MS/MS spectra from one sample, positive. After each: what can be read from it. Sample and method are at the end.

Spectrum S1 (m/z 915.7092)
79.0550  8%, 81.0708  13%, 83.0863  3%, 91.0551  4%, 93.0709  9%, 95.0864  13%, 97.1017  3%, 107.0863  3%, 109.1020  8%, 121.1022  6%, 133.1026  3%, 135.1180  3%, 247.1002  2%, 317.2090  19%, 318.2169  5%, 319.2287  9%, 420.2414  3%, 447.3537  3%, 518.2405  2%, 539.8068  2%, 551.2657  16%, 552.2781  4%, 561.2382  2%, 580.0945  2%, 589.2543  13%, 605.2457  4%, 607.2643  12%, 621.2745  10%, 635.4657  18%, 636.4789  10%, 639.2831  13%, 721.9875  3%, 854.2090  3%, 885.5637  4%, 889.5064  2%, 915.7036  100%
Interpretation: Fragments with one fitting formula: 121.1022 C9H13+, 109.1020 C8H13+, 107.0863 C8H11+, 97.1017 C7H13+, 95.0864 C7H11+, 93.0709 C7H9+, 91.0551 C7H7+, 83.0863 C6H11+, 81.0708 C6H9+, 79.0550 C6H7+. Commonly read as 91.0551 (benzyl or tropylium), though other structures fit. It comes off at 417 s.

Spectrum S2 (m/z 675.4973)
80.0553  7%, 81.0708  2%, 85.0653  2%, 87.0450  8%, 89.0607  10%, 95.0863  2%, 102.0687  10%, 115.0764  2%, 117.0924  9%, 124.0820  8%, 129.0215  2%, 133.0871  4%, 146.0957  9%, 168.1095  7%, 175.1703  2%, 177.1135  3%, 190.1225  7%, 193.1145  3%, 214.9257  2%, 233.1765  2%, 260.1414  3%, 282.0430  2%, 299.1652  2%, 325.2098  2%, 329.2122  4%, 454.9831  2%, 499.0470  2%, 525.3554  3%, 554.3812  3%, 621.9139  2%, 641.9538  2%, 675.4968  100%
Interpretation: Fragments with one fitting formula: 146.0957 C10H12N+, 95.0863 C7H11+, 87.0450 C4H7O2+, 85.0653 C5H9O+, 81.0708 C6H9+. It comes off at 418 s.

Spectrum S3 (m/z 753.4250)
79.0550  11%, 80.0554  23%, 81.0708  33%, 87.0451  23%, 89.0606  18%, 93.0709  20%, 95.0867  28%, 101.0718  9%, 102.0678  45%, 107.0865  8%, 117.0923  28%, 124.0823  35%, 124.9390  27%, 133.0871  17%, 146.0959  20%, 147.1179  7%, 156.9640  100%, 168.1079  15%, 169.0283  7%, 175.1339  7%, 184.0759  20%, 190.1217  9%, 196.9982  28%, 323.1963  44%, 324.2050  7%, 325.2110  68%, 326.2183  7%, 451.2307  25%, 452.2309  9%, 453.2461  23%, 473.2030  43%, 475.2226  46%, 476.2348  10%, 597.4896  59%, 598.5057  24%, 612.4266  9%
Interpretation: Fragments with one fitting formula: 146.0959 C10H12N+, 101.0718 C4H9N2O+, 89.0606 C4H9O2+, 81.0708 C6H9+, 79.0550 C6H7+. Commonly read as 89.0606 (polyethylene glycol unit), though other structures fit. It comes off at 418 s.

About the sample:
Species: Zea mays with Bacillus subtilis
MS platform: Q-Exactive
Preparation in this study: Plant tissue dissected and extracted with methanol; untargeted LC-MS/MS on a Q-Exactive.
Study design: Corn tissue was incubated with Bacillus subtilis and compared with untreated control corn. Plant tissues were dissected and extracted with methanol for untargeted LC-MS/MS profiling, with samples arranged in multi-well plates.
Material: corn plant tissue
Treatment: Bacillus subtilis inoculation
Extract: methanol
Data set: Corn-Bacillus Interaction V
Keywords: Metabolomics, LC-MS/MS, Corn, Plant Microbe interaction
